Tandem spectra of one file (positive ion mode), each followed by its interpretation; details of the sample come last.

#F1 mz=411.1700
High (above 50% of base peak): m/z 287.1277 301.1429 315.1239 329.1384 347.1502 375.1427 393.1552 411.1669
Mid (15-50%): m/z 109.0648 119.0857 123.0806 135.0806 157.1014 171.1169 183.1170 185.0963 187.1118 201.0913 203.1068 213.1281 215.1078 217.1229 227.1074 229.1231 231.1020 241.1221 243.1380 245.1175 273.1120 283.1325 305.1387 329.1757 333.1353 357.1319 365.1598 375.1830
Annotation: Reads as calcium adduct ion (CaC16H34NO6Cl+). This scan alone may not settle the call. RT = 5.3 min

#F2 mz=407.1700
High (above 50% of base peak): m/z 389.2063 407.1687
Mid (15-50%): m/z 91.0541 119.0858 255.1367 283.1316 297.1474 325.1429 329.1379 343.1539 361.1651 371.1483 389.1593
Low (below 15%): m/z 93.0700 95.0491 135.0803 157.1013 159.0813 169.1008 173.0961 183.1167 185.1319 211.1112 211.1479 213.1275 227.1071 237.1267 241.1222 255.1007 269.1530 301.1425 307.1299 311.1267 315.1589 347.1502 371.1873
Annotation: C21H27O8+; most likely C21H26O8 as [M+H]+. No structure assigned. RT = 5.5 min.
Peak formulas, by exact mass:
  91.0541 C7H7+
  93.0700 C7H9+
  95.0491 C6H7O+
  119.0858 C9H11+
  135.0803 C9H11O+
  157.1013 C12H13+
  159.0813 C11H11O+
  169.1008 C13H13+
  173.0961 C12H13O+
  183.1167 C14H15+
  185.1319 C14H17+
  211.1112 C15H15O+
  211.1479 C16H19+
  213.1275 C15H17O+
  227.1071 C15H15O2+
  237.1267 C17H17O+
  241.1222 C16H17O2+
  255.1007 C16H15O3+
  269.1530 C18H21O2+
  301.1425 C18H21O4+
  311.1267 C19H19O4+ (loss of C2H8O4)
  315.1589 C19H23O4+ (loss of C2H4O4)
  325.1429 C20H21O4+ (loss of CH6O4)
  329.1379 C19H21O5+ (loss of C2H6O3)
  343.1539 C20H23O5+ (loss of CH2O2 + H2O)
  347.1502 C19H23O6+ (loss of C2H4O2)
  361.1651 C20H25O6+ (loss of CH2O2)
  371.1483 C21H23O6+ (loss of 2 H2O)
  389.1593 C21H25O7+ (loss of H2O)
  407.1687 C21H27O8+ precursor

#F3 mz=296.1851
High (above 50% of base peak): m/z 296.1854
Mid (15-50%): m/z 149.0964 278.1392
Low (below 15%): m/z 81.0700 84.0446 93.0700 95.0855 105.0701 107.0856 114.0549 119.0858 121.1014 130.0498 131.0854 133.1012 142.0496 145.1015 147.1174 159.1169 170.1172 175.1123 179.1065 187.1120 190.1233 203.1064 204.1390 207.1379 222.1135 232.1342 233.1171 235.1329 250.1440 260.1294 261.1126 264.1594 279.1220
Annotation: Neutral losses: CH4O to 264.1594, C2H6O to 250.1440. Fragments with one fitting formula: 170.1172 C9H16NO2+, 159.1169 C12H15+, 149.0964 C10H13O+, 147.1174 C11H15+, 142.0496 C6H8NO3+, 131.0854 C10H11+, 130.0498 C5H8NO3+, 121.1014 C9H13+, 119.0858 C9H11+, 114.0549 C5H8NO2+, 107.0856 C8H11+, 105.0701 C8H9+, 95.0855 C7H11+, 93.0700 C7H9+, 84.0446 C4H6NO+, 81.0700 C6H9+. Possible markers: 84.0446 (glutamate or glutamine fragment). Formula: undetermined. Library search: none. RT = 5.5 min

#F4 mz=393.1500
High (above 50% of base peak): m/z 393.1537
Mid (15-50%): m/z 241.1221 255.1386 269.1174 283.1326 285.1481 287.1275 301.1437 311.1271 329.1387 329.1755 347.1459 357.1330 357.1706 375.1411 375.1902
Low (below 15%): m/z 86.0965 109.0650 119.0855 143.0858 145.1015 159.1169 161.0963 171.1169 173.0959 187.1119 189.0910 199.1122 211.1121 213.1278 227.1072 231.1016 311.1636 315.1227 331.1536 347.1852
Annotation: Reads as calcium adduct ion (CaC15H31NO6S+). RT = 5.4 min

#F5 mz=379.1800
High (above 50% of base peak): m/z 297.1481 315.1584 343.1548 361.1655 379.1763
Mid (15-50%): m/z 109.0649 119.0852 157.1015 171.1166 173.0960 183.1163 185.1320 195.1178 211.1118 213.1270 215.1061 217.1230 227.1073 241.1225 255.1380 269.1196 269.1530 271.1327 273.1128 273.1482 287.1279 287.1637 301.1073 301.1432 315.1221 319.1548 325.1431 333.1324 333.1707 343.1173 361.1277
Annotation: Reads as calcium adduct ion (CaC16H34NO4Cl+). RT = 5.5 min

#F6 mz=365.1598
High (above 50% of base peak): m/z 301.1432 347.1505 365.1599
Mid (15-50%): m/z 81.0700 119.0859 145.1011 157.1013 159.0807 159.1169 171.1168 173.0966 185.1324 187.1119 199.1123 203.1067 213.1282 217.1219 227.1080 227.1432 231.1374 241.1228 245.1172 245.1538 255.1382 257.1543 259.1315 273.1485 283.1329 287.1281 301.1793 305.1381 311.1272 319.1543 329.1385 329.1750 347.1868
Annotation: C19H25O7+; most likely C19H24O7 as [M+H]+. No structure assigned. RT = 5.5 min.
Peak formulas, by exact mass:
  81.0700 C6H9+
  119.0859 C9H11+
  157.1013 C12H13+
  159.0807 C11H11O+
  159.1169 C12H15+
  171.1168 C13H15+
  173.0966 C12H13O+
  185.1324 C14H17+
  187.1119 C13H15O+
  199.1123 C14H15O+
  203.1067 C13H15O2+
  213.1282 C15H17O+
  217.1219 C14H17O2+
  227.1432 C16H19O+
  231.1374 C15H19O2+
  241.1228 C16H17O2+
  245.1172 C15H17O3+
  245.1538 C16H21O2+
  255.1382 C17H19O2+
  257.1543 C17H21O2+
  273.1485 C17H21O3+ (loss of C2H4O4)
  283.1329 C18H19O3+ (loss of CH6O4)
  287.1281 C17H19O4+ (loss of C2H6O3)
  301.1432 C18H21O4+ (loss of CH2O2 + H2O)
  305.1381 C17H21O5+ (loss of C2H4O2)
  311.1272 C19H19O4+ (loss of 3 H2O)
  319.1543 C18H23O5+ (loss of CH2O2)
  329.1385 C19H21O5+ (loss of 2 H2O)
  365.1599 C19H25O7+ precursor

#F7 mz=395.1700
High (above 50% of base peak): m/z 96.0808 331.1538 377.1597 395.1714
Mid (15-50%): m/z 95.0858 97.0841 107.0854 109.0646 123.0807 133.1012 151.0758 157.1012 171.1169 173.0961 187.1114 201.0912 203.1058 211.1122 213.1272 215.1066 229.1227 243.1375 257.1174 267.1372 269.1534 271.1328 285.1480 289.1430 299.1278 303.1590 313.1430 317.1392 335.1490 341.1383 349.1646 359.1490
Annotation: C20H27O8+; most likely C20H26O8 as [M+H]+. No structure assigned. RT = 5.6 min.
Peak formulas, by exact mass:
  95.0858 C7H11+
  107.0854 C8H11+
  109.0646 C7H9O+
  123.0807 C8H11O+
  151.0758 C9H11O2+
  157.1012 C12H13+
  171.1169 C13H15+
  173.0961 C12H13O+
  187.1114 C13H15O+
  201.0912 C13H13O2+
  203.1058 C13H15O2+
  211.1122 C15H15O+
  213.1272 C15H17O+
  215.1066 C14H15O2+
  229.1227 C15H17O2+
  243.1375 C16H19O2+
  257.1174 C16H17O3+
  267.1372 C18H19O2+
  269.1534 C18H21O2+
  271.1328 C17H19O3+
  285.1480 C18H21O3+
  289.1430 C17H21O4+
  299.1278 C18H19O4+ (loss of C2H8O4)
  303.1590 C18H23O4+ (loss of C2H4O4)
  313.1430 C19H21O4+ (loss of CH6O4)
  317.1392 C18H21O5+ (loss of C2H6O3)
  331.1538 C19H23O5+ (loss of CH2O2 + H2O)
  335.1490 C18H23O6+ (loss of C2H4O2)
  341.1383 C20H21O5+ (loss of 3 H2O)
  349.1646 C19H25O6+ (loss of CH2O2)
  359.1490 C20H23O6+ (loss of 2 H2O)
  377.1597 C20H25O7+ (loss of H2O)
  395.1714 C20H27O8+ precursor

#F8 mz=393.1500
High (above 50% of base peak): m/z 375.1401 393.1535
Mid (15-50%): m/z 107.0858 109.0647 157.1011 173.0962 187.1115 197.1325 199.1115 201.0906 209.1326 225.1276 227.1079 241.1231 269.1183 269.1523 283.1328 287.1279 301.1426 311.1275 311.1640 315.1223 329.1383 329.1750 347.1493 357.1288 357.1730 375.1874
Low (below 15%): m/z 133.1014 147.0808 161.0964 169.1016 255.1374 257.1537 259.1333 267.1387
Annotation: Reads as calcium adduct ion (CaC15H31NO6S+). RT = 5.6 min

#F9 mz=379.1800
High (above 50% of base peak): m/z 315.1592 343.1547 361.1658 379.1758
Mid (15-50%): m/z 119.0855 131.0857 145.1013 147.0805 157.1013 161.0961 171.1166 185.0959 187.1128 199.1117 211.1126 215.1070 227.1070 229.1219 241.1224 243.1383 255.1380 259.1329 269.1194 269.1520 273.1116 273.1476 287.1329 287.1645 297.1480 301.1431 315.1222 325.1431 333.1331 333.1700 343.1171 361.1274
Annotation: Reads as calcium adduct ion (CaC16H34NO4Cl+). RT = 5.4 min

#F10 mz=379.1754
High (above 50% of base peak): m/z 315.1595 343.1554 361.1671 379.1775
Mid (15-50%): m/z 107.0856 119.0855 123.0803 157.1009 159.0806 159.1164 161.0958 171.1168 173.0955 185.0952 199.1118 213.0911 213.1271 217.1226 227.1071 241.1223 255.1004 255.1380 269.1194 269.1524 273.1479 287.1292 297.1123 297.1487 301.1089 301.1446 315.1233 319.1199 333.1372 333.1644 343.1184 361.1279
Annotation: C20H27O7+; most likely C20H26O7 as [M+H]+. No structure assigned. RT = 5.6 min.
Peak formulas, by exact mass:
  107.0856 C8H11+
  119.0855 C9H11+
  123.0803 C8H11O+
  157.1009 C12H13+
  159.0806 C11H11O+
  159.1164 C12H15+
  161.0958 C11H13O+
  171.1168 C13H15+
  173.0955 C12H13O+
  185.0952 C13H13O+
  199.1118 C14H15O+
  213.0911 C14H13O2+
  213.1271 C15H17O+
  217.1226 C14H17O2+
  227.1071 C15H15O2+
  241.1223 C16H17O2+
  255.1380 C17H19O2+
  273.1479 C17H21O3+
  297.1123 C18H17O4+ (loss of C2H10O3)
  297.1487 C19H21O3+ (loss of CH6O4)
  301.1446 C18H21O4+ (loss of C2H6O3)
  315.1233 C18H19O5+ (loss of C2H8O2)
  315.1595 C19H23O4+ (loss of CH2O2 + H2O)
  343.1554 C20H23O5+ (loss of 2 H2O)
  379.1775 C20H27O7+ precursor

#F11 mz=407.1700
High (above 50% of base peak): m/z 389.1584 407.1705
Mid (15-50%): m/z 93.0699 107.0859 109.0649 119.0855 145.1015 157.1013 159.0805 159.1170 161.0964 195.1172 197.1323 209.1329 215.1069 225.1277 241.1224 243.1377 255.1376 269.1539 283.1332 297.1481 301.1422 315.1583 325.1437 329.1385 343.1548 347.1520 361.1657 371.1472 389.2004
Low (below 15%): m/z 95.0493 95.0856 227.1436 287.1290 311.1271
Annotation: C21H27O8+; most likely C21H26O8 as [M+H]+. No structure assigned. RT = 5.6 min.
Peak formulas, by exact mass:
  93.0699 C7H9+
  95.0493 C6H7O+
  95.0856 C7H11+
  107.0859 C8H11+
  109.0649 C7H9O+
  119.0855 C9H11+
  157.1013 C12H13+
  159.0805 C11H11O+
  159.1170 C12H15+
  161.0964 C11H13O+
  195.1172 C15H15+
  197.1323 C15H17+
  209.1329 C16H17+
  215.1069 C14H15O2+
  225.1277 C16H17O+
  227.1436 C16H19O+
  241.1224 C16H17O2+
  243.1377 C16H19O2+
  255.1376 C17H19O2+
  269.1539 C18H21O2+
  283.1332 C18H19O3+
  297.1481 C19H21O3+
  311.1271 C19H19O4+ (loss of C2H8O4)
  315.1583 C19H23O4+ (loss of C2H4O4)
  325.1437 C20H21O4+ (loss of CH6O4)
  329.1385 C19H21O5+ (loss of C2H6O3)
  343.1548 C20H23O5+ (loss of CH2O2 + H2O)
  361.1657 C20H25O6+ (loss of CH2O2)
  389.1584 C21H25O7+ (loss of H2O)
  407.1705 C21H27O8+ precursor

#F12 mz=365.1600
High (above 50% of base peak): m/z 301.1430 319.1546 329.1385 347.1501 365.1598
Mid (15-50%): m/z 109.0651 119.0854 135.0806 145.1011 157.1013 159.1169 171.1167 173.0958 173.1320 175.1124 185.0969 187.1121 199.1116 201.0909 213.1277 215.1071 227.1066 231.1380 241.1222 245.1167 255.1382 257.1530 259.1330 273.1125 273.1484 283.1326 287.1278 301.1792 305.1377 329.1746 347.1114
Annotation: C19H25O7+; most likely C19H24O7 as [M+H]+. No structure assigned. RT = 5.5 min.
Peak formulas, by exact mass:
  109.0651 C7H9O+
  119.0854 C9H11+
  135.0806 C9H11O+
  157.1013 C12H13+
  159.1169 C12H15+
  171.1167 C13H15+
  173.0958 C12H13O+
  173.1320 C13H17+
  175.1124 C12H15O+
  185.0969 C13H13O+
  187.1121 C13H15O+
  199.1116 C14H15O+
  201.0909 C13H13O2+
  213.1277 C15H17O+
  215.1071 C14H15O2+
  227.1066 C15H15O2+
  231.1380 C15H19O2+
  241.1222 C16H17O2+
  245.1167 C15H17O3+
  255.1382 C17H19O2+
  257.1530 C17H21O2+
  259.1330 C16H19O3+
  273.1125 C16H17O4+ (loss of C3H8O3)
  273.1484 C17H21O3+ (loss of C2H4O4)
  283.1326 C18H19O3+ (loss of CH6O4)
  287.1278 C17H19O4+ (loss of C2H6O3)
  301.1430 C18H21O4+ (loss of CH2O2 + H2O)
  305.1377 C17H21O5+ (loss of C2H4O2)
  319.1546 C18H23O5+ (loss of CH2O2)
  329.1385 C19H21O5+ (loss of 2 H2O)
  347.1501 C19H23O6+ (loss of H2O)
  365.1598 C19H25O7+ precursor

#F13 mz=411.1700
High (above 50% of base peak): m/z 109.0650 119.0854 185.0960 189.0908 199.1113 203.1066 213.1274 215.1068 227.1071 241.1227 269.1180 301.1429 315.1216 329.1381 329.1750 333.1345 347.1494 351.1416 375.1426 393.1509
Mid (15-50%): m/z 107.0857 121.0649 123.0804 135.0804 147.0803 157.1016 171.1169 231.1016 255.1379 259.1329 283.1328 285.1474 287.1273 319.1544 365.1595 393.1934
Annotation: Reads as calcium adduct ion (CaC16H34NO6Cl+). RT = 5.5 min

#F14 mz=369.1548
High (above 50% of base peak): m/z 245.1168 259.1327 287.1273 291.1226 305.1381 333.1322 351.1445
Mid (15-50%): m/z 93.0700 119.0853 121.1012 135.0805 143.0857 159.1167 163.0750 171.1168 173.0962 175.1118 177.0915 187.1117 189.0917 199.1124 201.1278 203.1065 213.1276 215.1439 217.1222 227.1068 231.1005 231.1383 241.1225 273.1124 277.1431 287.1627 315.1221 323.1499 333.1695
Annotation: Neutral losses: H2O to 351.1445, CH2O2 to 323.1499, CH2O2 + H2O to 305.1381, C6H12O6 to 189.0917. Ranked ion formulas (unconfirmed): C18H25O8+ 0.89. If right, neutral C18H24O8, [M+H]+. Assuming C18H25O8+: main product ions: 351.1445 C18H23O7+, 333.1322 C18H21O6+, 323.1499 C17H23O6+, 315.1221 C18H19O5+, 305.1381 C17H21O5+, 291.1226 C16H19O5+, 287.1273 C17H19O4+, 277.1431 C16H21O4+, 273.1124 C16H17O4+, 259.1327 C16H19O3+, 245.1168 C15H17O3+, 241.1225 C16H17O2+, 231.1383 C15H19O2+, 227.1068 C15H15O2+, 217.1222 C14H17O2+, 215.1439 C15H19O+, 213.1276 C15H17O+, 203.1065 C13H15O2+, 201.1278 C14H17O+, 199.1124 C14H15O+, 189.0917 C12H13O2+, 187.1117 C13H15O+, 177.0915 C11H13O2+, 175.1118 C12H15O+, 173.0962 C12H13O+, 171.1168 C13H15+, 163.0750 C10H11O2+, 159.1167 C12H15+, 143.0857 C11H11+, 135.0805 C9H11O+, 121.1012 C9H13+, 119.0853 C9H11+, 93.0700 C7H9+. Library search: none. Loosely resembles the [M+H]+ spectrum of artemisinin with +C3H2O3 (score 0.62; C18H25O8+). RT = 5.4 min

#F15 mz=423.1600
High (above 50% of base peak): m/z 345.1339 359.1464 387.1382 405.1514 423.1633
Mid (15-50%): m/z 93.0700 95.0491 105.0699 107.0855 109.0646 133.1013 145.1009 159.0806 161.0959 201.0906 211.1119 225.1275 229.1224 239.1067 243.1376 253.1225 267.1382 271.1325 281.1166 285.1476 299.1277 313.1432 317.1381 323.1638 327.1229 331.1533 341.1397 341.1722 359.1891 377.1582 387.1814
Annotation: Reads as calcium adduct ion (CaC16H33NO7S+). This scan alone may not settle the call. RT = 5.4 min

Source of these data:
Source given for the study: environmental samples
Acquired on: Q Exactive
Study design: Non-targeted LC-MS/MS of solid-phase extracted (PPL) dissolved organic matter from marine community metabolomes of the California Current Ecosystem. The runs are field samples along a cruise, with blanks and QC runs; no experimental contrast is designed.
Sample metadata: latitude and longitude as deposited: 34.85 N, 121.56 W; method: C18 reverse phase, positive ESI, Q Exactive; extract: PPL solid-phase extraction, methanol elution; material: seawater dissolved organic matter
Dataset: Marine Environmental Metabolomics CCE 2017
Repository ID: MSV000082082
